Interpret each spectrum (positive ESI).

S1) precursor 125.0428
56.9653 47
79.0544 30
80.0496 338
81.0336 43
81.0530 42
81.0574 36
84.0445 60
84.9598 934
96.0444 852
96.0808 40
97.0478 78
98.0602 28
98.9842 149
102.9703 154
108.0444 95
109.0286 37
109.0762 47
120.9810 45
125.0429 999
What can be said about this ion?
Composition C6H6NO2+; not identified further. What was isolated is the M+1 isotope of that ion. RT = 20 s

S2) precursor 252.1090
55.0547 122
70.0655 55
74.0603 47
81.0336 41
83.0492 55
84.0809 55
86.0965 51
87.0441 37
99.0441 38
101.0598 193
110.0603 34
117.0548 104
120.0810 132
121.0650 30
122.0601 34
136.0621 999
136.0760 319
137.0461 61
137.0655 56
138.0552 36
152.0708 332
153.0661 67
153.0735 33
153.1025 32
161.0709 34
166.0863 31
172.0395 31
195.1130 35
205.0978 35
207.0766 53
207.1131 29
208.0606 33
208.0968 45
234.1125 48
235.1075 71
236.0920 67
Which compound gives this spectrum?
Likely Deoxyadenosine, Nc1ncnc2c1ncn2C1CC(O)C(CO)O1 (C10H13N5O3, [M+H]+). (p = 0.78). RT = 24 s.
Annotated peaks: m/z 153.0661 C7H9N2O2+ (C3H5N3O lost); m/z 152.0708 C8H10NO2+; m/z 137.0461 C5H5N4O+; m/z 136.0760 C8H10NO+; m/z 136.0621 C5H6N5+ protonated adenine; m/z 120.0810 C8H10N+; m/z 117.0548 C5H9O3+ (piece *C1CC(O)C(CO)O1); m/z 101.0598 C5H9O2+; m/z 84.0809 C5H10N+; m/z 83.0492 C5H7O+; m/z 81.0336 C5H5O+; m/z 74.0603 C3H8NO+; m/z 70.0655 C4H8N+; m/z 55.0547 C4H7+
Ranked candidates for C10H13N5O3 [M+H]+: Deoxyadenosine, Nc1ncnc2c1ncn2C1CC(O)C(CO)O1, p=0.78; cordycepin, Nc1ncnc2c1ncn2C1OC(CO)CC1O, p=0.05; something else, p=0.17

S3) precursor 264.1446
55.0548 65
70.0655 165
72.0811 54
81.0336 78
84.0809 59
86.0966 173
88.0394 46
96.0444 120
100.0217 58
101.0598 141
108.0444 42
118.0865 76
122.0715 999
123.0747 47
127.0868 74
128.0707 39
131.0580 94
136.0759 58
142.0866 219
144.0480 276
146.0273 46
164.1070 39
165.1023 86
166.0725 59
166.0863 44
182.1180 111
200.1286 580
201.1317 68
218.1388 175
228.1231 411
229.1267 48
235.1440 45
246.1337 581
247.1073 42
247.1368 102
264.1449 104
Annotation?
Likely formula C11H21NO6 ([M+H]+, ion C11H22NO6+). (p = 0.97). RT = 24 s.
Annotated peaks: m/z 264.1449 C11H22NO6+ (precursor); m/z 246.1337 C11H20NO5+ (H2O lost); m/z 228.1231 C11H18NO4+ (2 H2O lost); m/z 218.1388 C10H20NO4+ (CH2O2 lost); m/z 200.1286 C10H18NO3+ (CH2O2 + H2O lost); m/z 182.1180 C10H16NO2+ (CH6O4 lost); m/z 166.0863 C9H12NO2+ (C2H10O4 lost); m/z 142.0866 C7H12NO2+; m/z 136.0759 C8H10NO+; m/z 118.0865 C5H12NO2+; m/z 108.0444 C6H6NO+; m/z 101.0598 C5H9O2+; m/z 96.0444 C5H6NO+; m/z 88.0394 C3H6NO2+; m/z 86.0966 C5H12N+; m/z 84.0809 C5H10N+; m/z 81.0336 C5H5O+; m/z 72.0811 C4H10N+; m/z 70.0655 C4H8N+; m/z 55.0548 C4H7+

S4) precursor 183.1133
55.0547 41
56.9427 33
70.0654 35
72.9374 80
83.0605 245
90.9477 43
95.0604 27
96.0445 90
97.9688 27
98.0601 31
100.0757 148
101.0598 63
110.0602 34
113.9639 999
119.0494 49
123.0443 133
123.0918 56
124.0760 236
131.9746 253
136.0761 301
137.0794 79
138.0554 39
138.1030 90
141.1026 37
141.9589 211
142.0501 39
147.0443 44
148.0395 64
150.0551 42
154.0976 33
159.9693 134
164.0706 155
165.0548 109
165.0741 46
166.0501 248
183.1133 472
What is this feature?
Ion formula probably C9H15N2O2+. The call may need more than this one scan. Much of the strong signal is not assigned to this ion. RT = 25 s

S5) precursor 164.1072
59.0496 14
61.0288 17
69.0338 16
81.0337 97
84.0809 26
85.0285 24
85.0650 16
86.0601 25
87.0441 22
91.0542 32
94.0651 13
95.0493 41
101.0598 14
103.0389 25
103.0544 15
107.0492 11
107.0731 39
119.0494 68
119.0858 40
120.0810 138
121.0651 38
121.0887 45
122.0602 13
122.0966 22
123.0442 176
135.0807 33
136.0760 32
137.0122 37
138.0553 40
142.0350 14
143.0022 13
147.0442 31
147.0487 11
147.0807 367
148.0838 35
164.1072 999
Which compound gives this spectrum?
Likely formula C10H13NO ([M+H]+, ion C10H14NO+). (p = 0.84). RT = 25 s.
Annotated peaks: m/z 164.1072 C10H14NO+ (precursor); m/z 147.0807 C10H11O+ (NH3 lost); m/z 136.0760 C8H10NO+ (C2H4 lost); m/z 135.0807 C9H11O+ (CH3N lost); m/z 122.0966 C8H12N+ (C2H2O lost); m/z 121.0887 C8H11N+•; m/z 121.0651 C8H9O+ (C2H5N lost); m/z 120.0810 C8H10N+ (C2H4O lost); m/z 119.0858 C9H11+ (CH3NO lost); m/z 119.0494 C8H7O+ (C2H7N lost); m/z 107.0731 C7H9N+•; m/z 103.0544 C8H7+ (C2H7NO lost); m/z 95.0493 C6H7O+ (C4H7N lost); m/z 91.0542 C7H7+ (C3H7NO lost); m/z 86.0601 C4H8NO+ (C6H6 lost); m/z 85.0650 C5H9O+ (C5H5N lost); m/z 84.0809 C5H10N+ (C5H4O lost); m/z 81.0337 C5H5O+ (C5H9N lost); m/z 69.0338 C4H5O+ (C6H9N lost)

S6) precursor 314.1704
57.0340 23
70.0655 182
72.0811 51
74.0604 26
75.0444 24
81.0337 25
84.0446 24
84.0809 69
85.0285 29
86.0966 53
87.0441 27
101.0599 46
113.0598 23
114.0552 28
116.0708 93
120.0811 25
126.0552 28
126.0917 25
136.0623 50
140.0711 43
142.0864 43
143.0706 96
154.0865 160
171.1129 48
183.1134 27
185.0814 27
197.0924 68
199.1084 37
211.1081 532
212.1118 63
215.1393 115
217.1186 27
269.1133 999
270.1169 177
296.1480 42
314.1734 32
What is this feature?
Ion formula probably C14H24N3O5+. (p = 0.66). RT = 30 s.
Annotated peaks: m/z 314.1734 C14H24N3O5+ (precursor); m/z 269.1133 C12H17N2O5+ (C2H7N lost); m/z 215.1393 C10H19N2O3+ (C4H5NO2 lost); m/z 211.1081 C10H15N2O3+; m/z 197.0924 C9H13N2O3+; m/z 171.1129 C8H15N2O2+; m/z 154.0865 C8H12NO2+; m/z 143.0706 C7H11O3+; m/z 142.0864 C7H12NO2+; m/z 140.0711 C7H10NO2+; m/z 116.0708 C5H10NO2+; m/z 101.0599 C5H9O2+; m/z 86.0966 C5H12N+; m/z 84.0809 C5H10N+; m/z 72.0811 C4H10N+; m/z 70.0655 C4H8N+

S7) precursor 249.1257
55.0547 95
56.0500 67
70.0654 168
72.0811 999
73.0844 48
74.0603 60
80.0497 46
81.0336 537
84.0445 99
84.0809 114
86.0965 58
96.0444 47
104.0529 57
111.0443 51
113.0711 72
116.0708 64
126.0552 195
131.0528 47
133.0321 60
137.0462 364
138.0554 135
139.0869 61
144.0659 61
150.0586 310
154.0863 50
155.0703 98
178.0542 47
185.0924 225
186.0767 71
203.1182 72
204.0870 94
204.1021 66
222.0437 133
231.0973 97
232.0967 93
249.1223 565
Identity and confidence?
Low-mass fragments fit 144.0659 C6H10NO3+, 138.0554 C7H8NO2+, 116.0708 C5H10NO2+, 113.0711 C5H9N2O+, 86.0965 C5H12N+, 84.0809 C5H10N+, 84.0445 C4H6NO+, 81.0336 C5H5O+, 74.0603 C3H8NO+, 72.0811 C4H10N+, 70.0654 C4H8N+, 56.0500 C3H6N+, 55.0547 C4H7+. RT = 32 s

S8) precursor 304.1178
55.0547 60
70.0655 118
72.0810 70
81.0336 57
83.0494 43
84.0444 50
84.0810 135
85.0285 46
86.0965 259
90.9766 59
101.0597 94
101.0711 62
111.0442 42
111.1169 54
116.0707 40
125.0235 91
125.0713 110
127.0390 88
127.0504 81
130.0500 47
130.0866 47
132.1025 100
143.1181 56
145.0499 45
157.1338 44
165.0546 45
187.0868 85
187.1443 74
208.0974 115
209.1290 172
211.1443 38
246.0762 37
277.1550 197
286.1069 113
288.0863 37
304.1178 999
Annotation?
Mass differences fit H2O to 286.1069. Low-mass fragments fit 157.1338 C8H17N2O+, 145.0499 C6H9O4+, 143.1181 C7H15N2O+, 132.1025 C6H14NO2+, 130.0866 C6H12NO2+, 130.0500 C5H8NO3+, 127.0504 C5H7N2O2+, 127.0390 C6H7O3+, 125.0713 C6H9N2O+, 125.0235 C6H5O3+, 116.0707 C5H10NO2+, 111.0442 C6H7O2+, 101.0711 C4H9N2O+, 101.0597 C5H9O2+, 86.0965 C5H12N+, 85.0285 C4H5O2+, 84.0810 C5H10N+, 84.0444 C4H6NO+, 83.0494 C5H7O+, 81.0336 C5H5O+, 72.0810 C4H10N+, 70.0655 C4H8N+, 55.0547 C4H7+. RT = 39 s

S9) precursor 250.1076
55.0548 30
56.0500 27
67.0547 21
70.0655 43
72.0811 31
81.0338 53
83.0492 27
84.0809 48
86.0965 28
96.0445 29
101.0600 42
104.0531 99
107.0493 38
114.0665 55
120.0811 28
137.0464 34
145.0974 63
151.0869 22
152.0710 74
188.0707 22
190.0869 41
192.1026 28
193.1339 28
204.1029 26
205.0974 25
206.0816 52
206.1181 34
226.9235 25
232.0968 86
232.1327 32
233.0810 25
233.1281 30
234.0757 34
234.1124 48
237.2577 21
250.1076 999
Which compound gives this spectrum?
Ion formula probably C13H16NO4+. (p = 0.80). RT = 41 s.
Annotated peaks: m/z 250.1076 C13H16NO4+ (precursor); m/z 234.0757 C12H12NO4+ (CH4 lost); m/z 233.0810 C13H13O4+ (NH3 lost); m/z 232.0968 C13H14NO3+ (H2O lost); m/z 206.1181 C12H16NO2+ (CO2 lost); m/z 206.0816 C11H12NO3+ (C2H4O lost); m/z 204.1029 C12H14NO2+ (CH2O2 lost); m/z 192.1026 C11H14NO2+ (C2H2O2 lost); m/z 190.0869 C11H12NO2+ (C2H4O2 lost); m/z 188.0707 C11H10NO2+ (C2H6O2 lost); m/z 152.0710 C8H10NO2+ (C5H6O2 lost); m/z 137.0464 C7H7NO2+•; m/z 120.0811 C8H10N+; m/z 107.0493 C7H7O+; m/z 101.0600 C5H9O2+; m/z 96.0445 C5H6NO+; m/z 86.0965 C5H12N+; m/z 84.0809 C5H10N+; m/z 83.0492 C5H7O+; m/z 81.0338 C5H5O+; m/z 72.0811 C4H10N+; m/z 70.0655 C4H8N+; m/z 67.0547 C5H7+; m/z 56.0500 C3H6N+; m/z 55.0548 C4H7+

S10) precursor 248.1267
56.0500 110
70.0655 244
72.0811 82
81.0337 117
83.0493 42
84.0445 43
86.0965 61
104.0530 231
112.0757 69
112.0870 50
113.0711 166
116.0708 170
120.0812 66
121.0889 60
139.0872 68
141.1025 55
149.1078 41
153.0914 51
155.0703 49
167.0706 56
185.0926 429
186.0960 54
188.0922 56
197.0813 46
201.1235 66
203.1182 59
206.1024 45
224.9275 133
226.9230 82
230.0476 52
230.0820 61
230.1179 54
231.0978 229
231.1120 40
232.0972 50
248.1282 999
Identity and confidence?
Low-mass fragments fit 155.0703 C8H11O3+, 153.0914 C9H13O2+, 141.1025 C7H13N2O+, 139.0872 C7H11N2O+, 120.0812 C8H10N+, 116.0708 C5H10NO2+, 113.0711 C5H9N2O+, 112.0870 C5H10N3+, 112.0757 C6H10NO+, 86.0965 C5H12N+, 84.0445 C4H6NO+, 83.0493 C5H7O+, 81.0337 C5H5O+, 72.0811 C4H10N+, 70.0655 C4H8N+, 56.0500 C3H6N+. RT = 44 s

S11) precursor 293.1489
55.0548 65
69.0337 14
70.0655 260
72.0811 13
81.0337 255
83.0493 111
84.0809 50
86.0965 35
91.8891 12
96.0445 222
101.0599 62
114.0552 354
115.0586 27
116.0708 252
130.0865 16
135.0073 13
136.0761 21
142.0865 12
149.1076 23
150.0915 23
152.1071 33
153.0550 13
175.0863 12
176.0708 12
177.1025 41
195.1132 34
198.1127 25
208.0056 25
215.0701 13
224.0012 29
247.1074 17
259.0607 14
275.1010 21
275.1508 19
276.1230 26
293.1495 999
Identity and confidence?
Tentative formulas, best first: C15H21N2O4+ (score 0.72, explains 91%). Top candidate: [M+H]+ of C15H20N2O4. Under C15H21N2O4+: main product ions: 276.1230 C15H18NO4+, 247.1074 C13H15N2O3+, 198.1127 C10H16NO3+, 195.1132 C10H15N2O2+, 177.1025 C10H13N2O+, 152.1071 C9H14NO+, 150.0915 C9H12NO+, 149.1076 C9H13N2+, 136.0761 C8H10NO+, 130.0865 C6H12NO2+, 116.0708 C5H10NO2+, 114.0552 C5H8NO2+, 101.0599 C5H9O2+, 96.0445 C5H6NO+, 86.0965 C5H12N+, 84.0809 C5H10N+, 83.0493 C5H7O+, 81.0337 C5H5O+, 70.0655 C4H8N+, 55.0548 C4H7+. RT = 45 s

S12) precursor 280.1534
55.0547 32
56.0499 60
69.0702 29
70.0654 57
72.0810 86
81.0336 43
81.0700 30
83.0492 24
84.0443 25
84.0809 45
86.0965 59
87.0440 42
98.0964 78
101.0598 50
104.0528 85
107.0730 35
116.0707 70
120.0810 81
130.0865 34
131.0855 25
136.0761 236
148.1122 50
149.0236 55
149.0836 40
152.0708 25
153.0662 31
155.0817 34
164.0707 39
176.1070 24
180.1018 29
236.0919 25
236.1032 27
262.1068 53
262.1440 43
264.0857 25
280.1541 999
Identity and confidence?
Ion formula probably C15H22NO4+. This scan alone may not settle the call. (p = 0.90). RT = 46 s.
Annotated peaks: m/z 280.1541 C15H22NO4+ (precursor); m/z 262.1440 C15H20NO3+ (H2O lost); m/z 236.0919 C12H14NO4+ (C3H8 lost); m/z 180.1018 C10H14NO2+; m/z 176.1070 C11H14NO+; m/z 164.0707 C9H10NO2+; m/z 152.0708 C8H10NO2+; m/z 149.0836 C9H11NO+•; m/z 149.0236 C8H5O3+; m/z 148.1122 C10H14N+; m/z 136.0761 C8H10NO+; m/z 131.0855 C10H11+; m/z 130.0865 C6H12NO2+; m/z 120.0810 C8H10N+; m/z 116.0707 C5H10NO2+; m/z 107.0730 C7H9N+•; m/z 101.0598 C5H9O2+; m/z 98.0964 C6H12N+; m/z 87.0440 C4H7O2+; m/z 86.0965 C5H12N+; m/z 84.0809 C5H10N+; m/z 84.0443 C4H6NO+; m/z 83.0492 C5H7O+; m/z 81.0700 C6H9+; m/z 81.0336 C5H5O+; m/z 72.0810 C4H10N+; m/z 70.0654 C4H8N+; m/z 69.0702 C5H9+; m/z 56.0499 C3H6N+; m/z 55.0547 C4H7+

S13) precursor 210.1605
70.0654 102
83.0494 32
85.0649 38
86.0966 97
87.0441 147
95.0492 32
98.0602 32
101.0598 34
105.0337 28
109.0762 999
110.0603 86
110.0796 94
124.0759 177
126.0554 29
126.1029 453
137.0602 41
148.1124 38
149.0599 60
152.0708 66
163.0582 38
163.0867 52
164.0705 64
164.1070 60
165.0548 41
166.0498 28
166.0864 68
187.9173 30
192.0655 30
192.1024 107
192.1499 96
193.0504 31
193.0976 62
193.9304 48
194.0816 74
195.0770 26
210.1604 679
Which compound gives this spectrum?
Likely formula C11H19N3O ([M+H]+, ion C11H20N3O+). The call may need more than this one scan. (p = 0.70). RT = 46 s.
Annotated peaks: m/z 210.1604 C11H20N3O+ (precursor); m/z 192.1499 C11H18N3+ (H2O lost); m/z 164.1070 C10H14NO+ (CH6N2 lost); m/z 126.1029 C6H12N3+ (C5H8O lost); m/z 124.0759 C7H10NO+ (C4H10N2 lost); m/z 110.0603 C6H8NO+; m/z 109.0762 C6H9N2+; m/z 86.0966 C5H12N+; m/z 70.0654 C4H8N+

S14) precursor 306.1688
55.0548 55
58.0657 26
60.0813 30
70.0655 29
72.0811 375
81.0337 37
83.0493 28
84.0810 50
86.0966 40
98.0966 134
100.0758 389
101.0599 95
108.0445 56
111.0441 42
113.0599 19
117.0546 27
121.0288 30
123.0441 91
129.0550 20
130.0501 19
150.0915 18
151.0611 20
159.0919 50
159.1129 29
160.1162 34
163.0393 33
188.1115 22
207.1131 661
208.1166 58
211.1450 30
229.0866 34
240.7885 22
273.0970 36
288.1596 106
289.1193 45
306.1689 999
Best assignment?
Ion formula probably C17H24NO4+. (p = 0.87). RT = 47 s.
Annotated peaks: m/z 306.1689 C17H24NO4+ (precursor); m/z 288.1596 C17H22NO3+ (H2O lost); m/z 229.0866 C14H13O3+ (C3H11NO lost); m/z 163.0393 C9H7O3+; m/z 123.0441 C7H7O2+; m/z 121.0288 C7H5O2+; m/z 117.0546 C5H9O3+; m/z 111.0441 C6H7O2+; m/z 108.0445 C6H6NO+; m/z 101.0599 C5H9O2+; m/z 100.0758 C5H10NO+; m/z 98.0966 C6H12N+; m/z 86.0966 C5H12N+; m/z 84.0810 C5H10N+; m/z 83.0493 C5H7O+; m/z 81.0337 C5H5O+; m/z 72.0811 C4H10N+; m/z 70.0655 C4H8N+; m/z 60.0813 C3H10N+; m/z 55.0548 C4H7+

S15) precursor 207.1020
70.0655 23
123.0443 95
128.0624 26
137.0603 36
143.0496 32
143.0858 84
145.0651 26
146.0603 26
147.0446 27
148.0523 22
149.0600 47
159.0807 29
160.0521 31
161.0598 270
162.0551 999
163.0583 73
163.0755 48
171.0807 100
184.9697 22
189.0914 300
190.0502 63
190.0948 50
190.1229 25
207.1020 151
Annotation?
Ion formula probably C12H15O3+. Much of the strong signal is not assigned to this ion. RT = 47 s
